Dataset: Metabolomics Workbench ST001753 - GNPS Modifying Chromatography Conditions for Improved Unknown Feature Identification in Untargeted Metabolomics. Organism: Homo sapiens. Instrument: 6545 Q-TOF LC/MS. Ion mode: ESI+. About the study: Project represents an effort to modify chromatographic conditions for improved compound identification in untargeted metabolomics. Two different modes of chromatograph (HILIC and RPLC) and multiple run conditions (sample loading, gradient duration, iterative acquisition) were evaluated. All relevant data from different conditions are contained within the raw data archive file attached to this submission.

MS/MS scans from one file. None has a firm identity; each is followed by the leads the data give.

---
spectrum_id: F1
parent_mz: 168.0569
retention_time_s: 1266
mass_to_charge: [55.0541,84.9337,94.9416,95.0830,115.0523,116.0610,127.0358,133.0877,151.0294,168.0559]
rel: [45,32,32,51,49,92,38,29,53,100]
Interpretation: Tentative composition C9H11ClN+. Much of the strong signal is not assigned to this ion.

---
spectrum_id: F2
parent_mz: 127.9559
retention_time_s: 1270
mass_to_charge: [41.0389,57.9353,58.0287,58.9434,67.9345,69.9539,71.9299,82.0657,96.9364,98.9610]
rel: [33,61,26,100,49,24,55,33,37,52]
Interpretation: Reads as inorganic or metal-containing ion. (p = 0.65)

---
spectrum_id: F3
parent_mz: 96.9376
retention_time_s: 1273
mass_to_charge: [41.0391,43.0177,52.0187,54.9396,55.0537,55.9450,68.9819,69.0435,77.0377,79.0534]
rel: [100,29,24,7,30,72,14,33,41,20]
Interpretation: Not annotated.

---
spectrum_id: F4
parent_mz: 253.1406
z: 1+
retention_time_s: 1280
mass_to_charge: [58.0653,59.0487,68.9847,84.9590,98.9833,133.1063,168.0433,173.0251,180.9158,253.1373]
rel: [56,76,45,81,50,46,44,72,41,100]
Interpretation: Small ions: 59.0487 C3H7O+, 58.0653 C3H8N+.

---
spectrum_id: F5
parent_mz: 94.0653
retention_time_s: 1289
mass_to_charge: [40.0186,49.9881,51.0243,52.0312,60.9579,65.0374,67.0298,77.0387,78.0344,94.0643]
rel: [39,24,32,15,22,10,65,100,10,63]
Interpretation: Tentative composition C6H8N+. A better scan would help confirm this. (p = 0.65).
Peak assignments: 40.0186 C2H2N+ (loss of C4H6) | 77.0387 C6H5+ (loss of NH3) | 78.0344 C5H4N+ (loss of CH4) | 94.0643 C6H8N+ precursor
Possible structures for C6H7N [M+H]+ (probability): Aniline, Nc1ccccc1 (28%) | not listed (72%)

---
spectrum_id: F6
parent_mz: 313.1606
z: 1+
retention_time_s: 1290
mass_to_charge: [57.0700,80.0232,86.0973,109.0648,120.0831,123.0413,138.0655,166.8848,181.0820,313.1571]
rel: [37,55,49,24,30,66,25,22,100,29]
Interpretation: Small ions: 138.0655 C6H8N3O+, 109.0648 C7H9O+, 57.0700 C4H9+.

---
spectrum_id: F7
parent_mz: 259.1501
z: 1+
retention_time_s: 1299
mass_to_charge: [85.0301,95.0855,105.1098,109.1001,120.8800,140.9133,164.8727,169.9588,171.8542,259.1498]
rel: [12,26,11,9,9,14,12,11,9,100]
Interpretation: Small ions: 95.0855 C7H11+.

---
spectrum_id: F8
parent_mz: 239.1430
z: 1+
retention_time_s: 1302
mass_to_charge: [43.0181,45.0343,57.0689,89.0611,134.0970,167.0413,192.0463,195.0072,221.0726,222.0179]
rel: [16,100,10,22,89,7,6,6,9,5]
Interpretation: Small ions: 45.0343 C2H5O+, 43.0181 C2H3O+.

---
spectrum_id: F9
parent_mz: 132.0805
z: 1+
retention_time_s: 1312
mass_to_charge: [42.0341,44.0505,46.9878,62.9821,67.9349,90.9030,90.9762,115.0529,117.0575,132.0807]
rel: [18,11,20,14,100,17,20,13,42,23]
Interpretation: Tentative composition C9H10N+. The call may need more than this one scan. Much of the strong signal is not assigned to this ion.

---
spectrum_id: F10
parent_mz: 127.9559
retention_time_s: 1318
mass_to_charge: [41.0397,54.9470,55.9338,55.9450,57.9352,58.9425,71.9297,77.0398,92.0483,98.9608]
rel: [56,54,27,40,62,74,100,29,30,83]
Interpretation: Reads as inorganic or metal-containing ion. (p = 0.65)

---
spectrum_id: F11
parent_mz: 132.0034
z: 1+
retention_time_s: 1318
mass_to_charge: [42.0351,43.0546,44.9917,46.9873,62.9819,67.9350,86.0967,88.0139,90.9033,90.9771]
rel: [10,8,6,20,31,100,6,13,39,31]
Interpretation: Reads as inorganic or metal-containing ion. (p = 0.80)

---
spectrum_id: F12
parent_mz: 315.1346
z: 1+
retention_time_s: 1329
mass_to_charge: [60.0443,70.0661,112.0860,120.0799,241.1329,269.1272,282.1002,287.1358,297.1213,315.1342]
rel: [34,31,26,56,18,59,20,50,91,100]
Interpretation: Small ions: 120.0799 C8H10N+, 112.0860 C5H10N3+, 60.0443 C2H6NO+.

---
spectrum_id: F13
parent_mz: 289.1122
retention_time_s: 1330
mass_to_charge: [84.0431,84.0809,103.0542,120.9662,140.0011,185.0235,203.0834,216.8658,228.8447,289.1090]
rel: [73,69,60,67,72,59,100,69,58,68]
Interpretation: Small ions: 103.0542 C8H7+, 84.0809 C5H10N+.

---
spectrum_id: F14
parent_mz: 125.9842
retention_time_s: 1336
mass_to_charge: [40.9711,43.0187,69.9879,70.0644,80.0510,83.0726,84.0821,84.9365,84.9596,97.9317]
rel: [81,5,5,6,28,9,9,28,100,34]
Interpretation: Reads as inorganic or metal-containing ion. (p = 0.80)

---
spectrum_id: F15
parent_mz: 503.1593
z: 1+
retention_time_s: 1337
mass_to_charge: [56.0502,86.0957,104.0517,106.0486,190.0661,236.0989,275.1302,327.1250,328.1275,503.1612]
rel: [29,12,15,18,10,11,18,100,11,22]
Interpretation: Small ions: 86.0957 C5H12N+, 56.0502 C3H6N+.

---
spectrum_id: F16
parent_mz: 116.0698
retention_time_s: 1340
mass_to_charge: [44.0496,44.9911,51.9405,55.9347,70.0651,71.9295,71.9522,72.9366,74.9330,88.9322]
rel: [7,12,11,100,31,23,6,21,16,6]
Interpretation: Ion formula C5H10NO2+; adduct and structure open. Much of the strong signal is not assigned to this ion.

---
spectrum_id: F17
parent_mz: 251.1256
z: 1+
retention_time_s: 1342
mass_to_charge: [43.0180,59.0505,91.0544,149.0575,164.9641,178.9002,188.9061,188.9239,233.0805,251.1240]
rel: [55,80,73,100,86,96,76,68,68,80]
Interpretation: Small ions: 43.0180 C2H3O+.

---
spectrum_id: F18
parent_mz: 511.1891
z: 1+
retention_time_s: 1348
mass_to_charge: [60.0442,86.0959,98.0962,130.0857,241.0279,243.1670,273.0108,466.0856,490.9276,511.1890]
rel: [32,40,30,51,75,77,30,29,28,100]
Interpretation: Small ions: 98.0962 C6H12N+, 86.0959 C5H12N+, 60.0442 C2H6NO+.

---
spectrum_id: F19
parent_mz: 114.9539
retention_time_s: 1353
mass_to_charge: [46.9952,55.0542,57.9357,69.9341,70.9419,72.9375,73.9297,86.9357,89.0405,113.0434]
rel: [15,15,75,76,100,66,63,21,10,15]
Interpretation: Reads as inorganic or metal-containing ion. (p = 0.80)

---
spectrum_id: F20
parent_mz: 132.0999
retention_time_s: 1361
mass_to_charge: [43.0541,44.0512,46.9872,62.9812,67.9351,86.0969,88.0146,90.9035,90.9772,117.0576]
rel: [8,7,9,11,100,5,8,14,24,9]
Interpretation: Small ions: 43.0541 C3H7+.

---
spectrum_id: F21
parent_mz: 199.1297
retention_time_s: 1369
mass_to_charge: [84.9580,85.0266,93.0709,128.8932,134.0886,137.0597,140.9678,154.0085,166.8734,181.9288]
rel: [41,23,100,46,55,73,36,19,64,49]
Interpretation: No confident match or formula.

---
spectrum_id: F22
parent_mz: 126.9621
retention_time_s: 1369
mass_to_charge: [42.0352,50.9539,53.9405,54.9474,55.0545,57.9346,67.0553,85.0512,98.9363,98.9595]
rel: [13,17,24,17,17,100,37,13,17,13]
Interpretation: Reads as inorganic or metal-containing ion. (p = 0.80)

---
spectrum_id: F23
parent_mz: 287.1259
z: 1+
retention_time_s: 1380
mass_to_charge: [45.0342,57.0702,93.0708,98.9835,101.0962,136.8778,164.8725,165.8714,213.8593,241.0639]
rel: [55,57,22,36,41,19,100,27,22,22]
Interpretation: Small ions: 101.0962 C6H13O+, 57.0702 C4H9+, 45.0342 C2H5O+.

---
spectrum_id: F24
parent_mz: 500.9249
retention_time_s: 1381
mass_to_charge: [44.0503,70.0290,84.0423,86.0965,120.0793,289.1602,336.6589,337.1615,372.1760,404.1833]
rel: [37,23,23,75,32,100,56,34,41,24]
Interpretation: Small ions: 86.0965 C5H12N+, 70.0290 C3H4NO+.

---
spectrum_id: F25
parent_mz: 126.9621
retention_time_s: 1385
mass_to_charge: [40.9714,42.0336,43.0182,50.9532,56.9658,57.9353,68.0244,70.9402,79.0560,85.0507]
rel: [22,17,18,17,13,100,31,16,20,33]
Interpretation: No annotation.

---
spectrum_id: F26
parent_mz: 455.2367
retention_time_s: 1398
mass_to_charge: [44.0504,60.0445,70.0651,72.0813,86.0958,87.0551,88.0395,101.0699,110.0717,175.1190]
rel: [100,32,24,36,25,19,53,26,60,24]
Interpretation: Small ions: 88.0395 C3H6NO2+, 87.0551 C3H7N2O+, 86.0958 C5H12N+, 72.0813 C4H10N+, 70.0651 C4H8N+, 60.0445 C2H6NO+.

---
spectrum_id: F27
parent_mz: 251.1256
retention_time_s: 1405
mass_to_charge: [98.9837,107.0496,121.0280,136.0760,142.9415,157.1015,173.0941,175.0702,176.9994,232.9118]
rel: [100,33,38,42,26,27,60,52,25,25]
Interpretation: Tentative composition C14H19O4+. The call may need more than this one scan. Much of the strong signal is not assigned to this ion.

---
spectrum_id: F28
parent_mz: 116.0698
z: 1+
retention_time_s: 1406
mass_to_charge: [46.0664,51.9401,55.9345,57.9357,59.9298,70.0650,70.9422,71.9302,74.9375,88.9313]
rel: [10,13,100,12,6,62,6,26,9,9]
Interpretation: Ion formula C5H10NO2+; adduct and structure open. Much of the strong signal is not assigned to this ion.

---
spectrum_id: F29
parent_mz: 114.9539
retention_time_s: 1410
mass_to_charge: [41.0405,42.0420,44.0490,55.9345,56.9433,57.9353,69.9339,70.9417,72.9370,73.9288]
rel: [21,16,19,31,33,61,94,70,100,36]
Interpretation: Reads as inorganic or metal-containing ion. (p = 0.80)

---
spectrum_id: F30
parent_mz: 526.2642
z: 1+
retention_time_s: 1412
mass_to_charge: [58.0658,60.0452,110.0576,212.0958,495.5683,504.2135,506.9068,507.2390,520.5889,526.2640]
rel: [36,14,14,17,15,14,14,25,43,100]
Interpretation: Small ions: 58.0658 C3H8N+.
